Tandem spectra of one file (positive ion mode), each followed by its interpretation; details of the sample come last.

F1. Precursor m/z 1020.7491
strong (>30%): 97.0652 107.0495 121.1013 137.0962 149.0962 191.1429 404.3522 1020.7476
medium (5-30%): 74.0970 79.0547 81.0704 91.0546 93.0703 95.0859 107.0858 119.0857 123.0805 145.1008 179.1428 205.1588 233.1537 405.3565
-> By mass alone: 149.0962 C10H13O+, 137.0962 C9H13O+, 123.0805 C8H11O+, 119.0857 C9H11+, 107.0858 C8H11+, 107.0495 C7H7O+, 97.0652 C6H9O+, 95.0859 C7H11+, 93.0703 C7H9+, 91.0546 C7H7+, 79.0547 C6H7+. Possible markers: 91.0546 (benzyl or tropylium). RT = 12.6 min

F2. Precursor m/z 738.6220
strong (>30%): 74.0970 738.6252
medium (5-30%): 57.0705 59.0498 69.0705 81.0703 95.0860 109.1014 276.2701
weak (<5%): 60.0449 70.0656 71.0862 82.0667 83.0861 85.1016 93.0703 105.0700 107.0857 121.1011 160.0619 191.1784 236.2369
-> Ion formula probably C42H85NNaO7+. This ion alone may not settle the call. Estimated probability 0.53. RT = 12.7 min.
Peak formulas, by exact mass: m/z 57.0705 C4H9+; m/z 59.0498 C3H7O+; m/z 60.0449 C2H6NO+; m/z 69.0705 C5H9+; m/z 70.0656 C4H8N+; m/z 71.0862 C5H11+; m/z 74.0970 C4H12N+; m/z 81.0703 C6H9+; m/z 83.0861 C6H11+; m/z 85.1016 C6H13+; m/z 93.0703 C7H9+; m/z 95.0860 C7H11+; m/z 105.0700 C8H9+; m/z 107.0857 C8H11+; m/z 109.1014 C8H13+; m/z 236.2369 C16H30N+; m/z 738.6252 precursor

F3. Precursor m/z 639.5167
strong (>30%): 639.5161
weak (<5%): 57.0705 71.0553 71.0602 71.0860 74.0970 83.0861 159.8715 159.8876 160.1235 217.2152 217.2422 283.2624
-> By mass alone: 71.0860 C5H11+, 71.0602 C3H7N2+. RT = 12.6 min

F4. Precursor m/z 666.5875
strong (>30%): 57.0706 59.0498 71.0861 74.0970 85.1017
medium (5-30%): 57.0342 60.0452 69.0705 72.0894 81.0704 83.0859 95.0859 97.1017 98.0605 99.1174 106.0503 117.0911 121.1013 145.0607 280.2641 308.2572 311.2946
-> By mass alone: 145.0607 C5H9N2O3+, 117.0911 C6H13O2+, 106.0503 C3H8NO3+, 98.0605 C5H8NO+, 97.1017 C7H13+, 95.0859 C7H11+, 85.1017 C6H13+, 83.0859 C6H11+, 81.0704 C6H9+, 74.0970 C4H12N+. RT = 12.8 min

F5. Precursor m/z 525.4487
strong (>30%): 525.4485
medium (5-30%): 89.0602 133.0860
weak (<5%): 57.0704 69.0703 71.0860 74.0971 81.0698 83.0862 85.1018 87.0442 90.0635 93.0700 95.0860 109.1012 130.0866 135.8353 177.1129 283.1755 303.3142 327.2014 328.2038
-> By mass alone: 89.0602 C4H9O2+, 71.0860 C5H11+. Possible markers: 89.0602 (polyethylene glycol unit). RT = 12.6 min

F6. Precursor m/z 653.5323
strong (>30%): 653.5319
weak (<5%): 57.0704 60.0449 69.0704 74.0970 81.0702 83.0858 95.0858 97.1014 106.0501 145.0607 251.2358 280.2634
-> By mass alone: 145.0607 C5H9N2O3+, 106.0501 C3H8NO3+, 97.1014 C7H13+, 95.0858 C7H11+, 83.0858 C6H11+, 81.0702 C6H9+, 74.0970 C4H12N+, 69.0704 C5H9+, 60.0449 C2H6NO+, 57.0704 C4H9+. RT = 12.8 min

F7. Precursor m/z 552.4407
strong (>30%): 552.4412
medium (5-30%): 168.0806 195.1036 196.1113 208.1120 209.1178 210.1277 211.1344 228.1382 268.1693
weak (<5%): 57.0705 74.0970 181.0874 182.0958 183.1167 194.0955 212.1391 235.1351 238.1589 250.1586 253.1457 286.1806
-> By mass alone: 74.0970 C4H12N+. RT = 12.7 min

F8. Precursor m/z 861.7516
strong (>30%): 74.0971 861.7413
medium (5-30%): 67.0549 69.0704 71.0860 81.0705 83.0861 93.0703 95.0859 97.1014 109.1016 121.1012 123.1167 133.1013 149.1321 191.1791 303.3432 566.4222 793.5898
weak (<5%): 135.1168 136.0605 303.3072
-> By mass alone: 109.1016 C8H13+, 97.1014 C7H13+, 95.0859 C7H11+, 93.0703 C7H9+, 83.0861 C6H11+, 71.0860 C5H11+, 69.0704 C5H9+. RT = 12.7 min

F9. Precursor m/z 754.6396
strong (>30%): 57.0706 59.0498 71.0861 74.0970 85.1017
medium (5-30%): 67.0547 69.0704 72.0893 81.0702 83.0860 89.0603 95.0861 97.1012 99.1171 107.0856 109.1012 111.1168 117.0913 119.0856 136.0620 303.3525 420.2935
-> Ion formula probably C41H88NO10+. A better scan would help confirm this. Estimated probability 0.82. RT = 12.8 min.
Peak formulas, by exact mass: m/z 57.0706 C4H9+; m/z 59.0498 C3H7O+; m/z 67.0547 C5H7+; m/z 69.0704 C5H9+; m/z 71.0861 C5H11+; m/z 81.0702 C6H9+; m/z 83.0860 C6H11+; m/z 85.1017 C6H13+; m/z 95.0861 C7H11+; m/z 97.1012 C7H13+; m/z 99.1171 C7H15+; m/z 107.0856 C8H11+; m/z 109.1012 C8H13+; m/z 111.1168 C8H15+; m/z 117.0913 C6H13O2+; m/z 119.0856 C9H11+

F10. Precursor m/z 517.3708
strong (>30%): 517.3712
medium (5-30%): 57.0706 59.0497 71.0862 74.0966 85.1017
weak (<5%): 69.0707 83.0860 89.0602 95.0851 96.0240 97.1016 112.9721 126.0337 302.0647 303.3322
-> [M+Na]+ of C26H54O8; a weak lead is Dodecylheptaglycol, CCCCCCCCCCCCOCCOCCOCCOCCOCCOCCOCCO or something close to it. This ion alone may not settle the call. Estimated probability 0.53. RT = 12.6 min.
Peak formulas, by exact mass: m/z 57.0706 C4H9+; m/z 59.0497 C3H7O+; m/z 69.0707 C5H9+; m/z 71.0862 C5H11+; m/z 83.0860 C6H11+; m/z 85.1017 C6H13+; m/z 89.0602 C4H9O2+; m/z 95.0851 C7H11+; m/z 97.1016 C7H13+; m/z 517.3712 precursor

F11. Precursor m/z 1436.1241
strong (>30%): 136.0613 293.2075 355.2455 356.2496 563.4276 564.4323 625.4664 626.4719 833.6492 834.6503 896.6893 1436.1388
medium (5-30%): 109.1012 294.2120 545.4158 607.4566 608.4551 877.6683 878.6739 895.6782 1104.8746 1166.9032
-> By mass alone: 109.1012 C8H13+. RT = 12.8 min

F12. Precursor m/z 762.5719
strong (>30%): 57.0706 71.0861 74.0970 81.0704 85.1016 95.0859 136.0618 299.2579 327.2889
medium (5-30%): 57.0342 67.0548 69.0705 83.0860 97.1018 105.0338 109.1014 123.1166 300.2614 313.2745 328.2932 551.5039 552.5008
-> By mass alone: 136.0618 C5H6N5+, 109.1014 C8H13+, 95.0859 C7H11+, 85.1016 C6H13+, 83.0860 C6H11+, 81.0704 C6H9+. Possible markers: 136.0618 (protonated adenine). RT = 12.7 min

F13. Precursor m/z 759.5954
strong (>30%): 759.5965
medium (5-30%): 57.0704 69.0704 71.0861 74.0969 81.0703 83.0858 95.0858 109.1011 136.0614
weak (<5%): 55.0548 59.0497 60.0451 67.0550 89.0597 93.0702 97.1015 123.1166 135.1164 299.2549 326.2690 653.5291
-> C41H84NaO10+; most likely C41H84O10 as [M+Na]+. No structure assigned. This ion alone may not settle the call. Estimated probability 0.77. RT = 12.8 min.
Peak formulas, by exact mass: m/z 55.0548 C4H7+; m/z 57.0704 C4H9+; m/z 59.0497 C3H7O+; m/z 67.0550 C5H7+; m/z 69.0704 C5H9+; m/z 71.0861 C5H11+; m/z 81.0703 C6H9+; m/z 83.0858 C6H11+; m/z 93.0702 C7H9+; m/z 95.0858 C7H11+; m/z 97.1015 C7H13+; m/z 109.1011 C8H13+; m/z 759.5965 precursor

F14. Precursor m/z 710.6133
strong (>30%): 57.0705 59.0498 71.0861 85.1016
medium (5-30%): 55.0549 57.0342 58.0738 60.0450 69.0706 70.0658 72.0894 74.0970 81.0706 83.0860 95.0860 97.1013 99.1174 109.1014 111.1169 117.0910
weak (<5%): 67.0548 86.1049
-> Ion formula probably C39H84NO9+. Estimated probability 0.59. RT = 12.7 min.
Peak formulas, by exact mass: m/z 55.0549 C4H7+; m/z 57.0342 C3H5O+; m/z 57.0705 C4H9+; m/z 59.0498 C3H7O+; m/z 67.0548 C5H7+; m/z 69.0706 C5H9+; m/z 71.0861 C5H11+; m/z 81.0706 C6H9+; m/z 83.0860 C6H11+; m/z 85.1016 C6H13+; m/z 95.0860 C7H11+; m/z 97.1013 C7H13+; m/z 99.1174 C7H15+; m/z 109.1014 C8H13+; m/z 111.1169 C8H15+; m/z 117.0910 C6H13O2+

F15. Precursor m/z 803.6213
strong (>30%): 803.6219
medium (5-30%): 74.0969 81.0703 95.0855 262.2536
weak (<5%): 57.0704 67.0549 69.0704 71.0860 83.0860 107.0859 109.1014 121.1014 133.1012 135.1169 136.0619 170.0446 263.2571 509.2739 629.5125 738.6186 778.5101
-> By mass alone: 136.0619 C5H6N5+, 109.1014 C8H13+, 107.0859 C8H11+, 95.0855 C7H11+, 83.0860 C6H11+, 81.0703 C6H9+, 74.0969 C4H12N+, 71.0860 C5H11+, 69.0704 C5H9+. Possible markers: 136.0619 (protonated adenine). RT = 12.8 min

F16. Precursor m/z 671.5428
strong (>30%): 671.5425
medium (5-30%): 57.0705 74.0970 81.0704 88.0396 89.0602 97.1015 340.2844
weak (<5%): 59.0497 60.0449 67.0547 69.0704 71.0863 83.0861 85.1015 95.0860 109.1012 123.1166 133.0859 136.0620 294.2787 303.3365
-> By mass alone: 136.0620 C5H6N5+, 109.1012 C8H13+, 97.1015 C7H13+, 95.0860 C7H11+, 89.0602 C4H9O2+, 88.0396 C3H6NO2+, 85.1015 C6H13+, 83.0861 C6H11+, 81.0704 C6H9+, 74.0970 C4H12N+, 69.0704 C5H9+, 67.0547 C5H7+, 60.0449 C2H6NO+. Possible markers: 136.0620 (protonated adenine), 89.0602 (polyethylene glycol unit). RT = 12.8 min

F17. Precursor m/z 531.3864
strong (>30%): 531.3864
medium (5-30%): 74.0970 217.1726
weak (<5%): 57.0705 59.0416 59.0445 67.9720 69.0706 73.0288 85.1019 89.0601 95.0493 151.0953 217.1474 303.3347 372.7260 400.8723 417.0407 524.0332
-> The ion is C27H56NaO8+. This ion alone may not settle the call. RT = 12.7 min

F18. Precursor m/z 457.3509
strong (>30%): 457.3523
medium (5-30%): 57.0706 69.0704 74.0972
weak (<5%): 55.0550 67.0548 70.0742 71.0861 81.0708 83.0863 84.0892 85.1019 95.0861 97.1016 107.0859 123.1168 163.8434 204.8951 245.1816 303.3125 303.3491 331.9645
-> By mass alone: 107.0859 C8H11+, 97.1016 C7H13+, 95.0861 C7H11+. RT = 12.6 min

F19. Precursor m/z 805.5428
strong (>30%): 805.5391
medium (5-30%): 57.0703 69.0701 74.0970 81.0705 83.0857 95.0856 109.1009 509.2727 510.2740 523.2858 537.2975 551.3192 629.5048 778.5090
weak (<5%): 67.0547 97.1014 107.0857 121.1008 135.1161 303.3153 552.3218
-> By mass alone: 109.1009 C8H13+, 107.0857 C8H11+, 97.1014 C7H13+, 95.0856 C7H11+, 83.0857 C6H11+, 69.0701 C5H9+, 67.0547 C5H7+, 57.0703 C4H9+. RT = 12.7 min

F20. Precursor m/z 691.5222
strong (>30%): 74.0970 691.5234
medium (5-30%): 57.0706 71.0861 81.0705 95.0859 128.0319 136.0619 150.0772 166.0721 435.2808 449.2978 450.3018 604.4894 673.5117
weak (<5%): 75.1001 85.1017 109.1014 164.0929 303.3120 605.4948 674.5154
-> Precursor loses H2O to 673.5117. By mass alone: 166.0721 C6H8N5O+, 164.0929 C7H10N5+, 150.0772 C6H8N5+, 136.0619 C5H6N5+, 109.1014 C8H13+, 95.0859 C7H11+, 85.1017 C6H13+. Possible markers: 136.0619 (protonated adenine). RT = 12.6 min

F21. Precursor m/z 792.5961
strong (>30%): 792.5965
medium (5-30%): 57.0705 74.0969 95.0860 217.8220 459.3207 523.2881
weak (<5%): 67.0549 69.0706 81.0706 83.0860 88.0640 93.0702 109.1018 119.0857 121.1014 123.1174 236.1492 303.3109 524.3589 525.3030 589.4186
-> By mass alone: 119.0857 C9H11+, 95.0860 C7H11+, 93.0702 C7H9+, 83.0860 C6H11+, 74.0969 C4H12N+. RT = 12.7 min

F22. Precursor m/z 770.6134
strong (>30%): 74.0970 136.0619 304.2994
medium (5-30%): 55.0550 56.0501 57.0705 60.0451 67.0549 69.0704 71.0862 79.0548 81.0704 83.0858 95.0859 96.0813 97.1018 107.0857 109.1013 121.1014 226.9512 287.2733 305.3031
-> Ion formula probably C44H84NO9+. A better scan would help confirm this. Estimated probability 0.81. RT = 12.7 min.
Peak formulas, by exact mass: m/z 55.0550 C4H7+; m/z 57.0705 C4H9+; m/z 67.0549 C5H7+; m/z 69.0704 C5H9+; m/z 71.0862 C5H11+; m/z 79.0548 C6H7+; m/z 81.0704 C6H9+; m/z 83.0858 C6H11+; m/z 95.0859 C7H11+; m/z 97.1018 C7H13+; m/z 107.0857 C8H11+; m/z 109.1013 C8H13+; m/z 287.2733 C21H35+; m/z 304.2994 C21H38N+

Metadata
Source given for the study: environmental samples
Mass spectrometer: Q Exactive HF
Preparation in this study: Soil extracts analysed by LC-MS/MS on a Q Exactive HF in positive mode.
Sample metadata: material: forest soil; setting: forest; method: positive mode LC-MS/MS, Q Exactive HF
Project: Tuebingen Forest Soil Meta-Metabolome
